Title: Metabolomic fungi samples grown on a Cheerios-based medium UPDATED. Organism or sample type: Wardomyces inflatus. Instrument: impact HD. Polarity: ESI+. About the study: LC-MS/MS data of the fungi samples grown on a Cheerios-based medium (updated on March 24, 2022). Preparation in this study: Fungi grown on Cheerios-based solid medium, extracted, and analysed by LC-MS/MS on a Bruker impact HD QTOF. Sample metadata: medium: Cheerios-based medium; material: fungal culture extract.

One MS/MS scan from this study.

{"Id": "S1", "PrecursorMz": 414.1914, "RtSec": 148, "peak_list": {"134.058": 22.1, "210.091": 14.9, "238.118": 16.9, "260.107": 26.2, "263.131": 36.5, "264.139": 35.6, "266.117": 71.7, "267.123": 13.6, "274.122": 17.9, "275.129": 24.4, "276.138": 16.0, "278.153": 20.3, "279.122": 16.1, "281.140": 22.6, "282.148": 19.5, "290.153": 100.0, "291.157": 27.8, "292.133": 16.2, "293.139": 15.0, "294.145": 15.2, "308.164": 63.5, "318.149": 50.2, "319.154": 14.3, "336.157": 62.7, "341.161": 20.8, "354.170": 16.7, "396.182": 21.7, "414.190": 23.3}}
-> Mass differences fit C2H4O2 to 354.170, C5H8O4 to 282.148. Ion C23H28NO6+, likely [M+H]+ of C23H27NO6; structure open.
Ranked candidates for C23H27NO6 [M+H]+: CC(=O)OC1=C2CCOC3=C2C2=C1C1(O)CC4(O)N(CC(C)C1=O)CC(CC3)C24C (6%); Miyaconitinone, C=C1CC23C(=O)C(=O)C4C5(C)CC(OC(C)=O)CC46C(C2C(=O)C1CC36O)N(C)C5 (4%); COC(=O)C1=C2CCOC3=C2C2=C1C1(O)CC4(O)N(CC(C)C1=O)CC(CC3)C24C (3%); something else (87%)
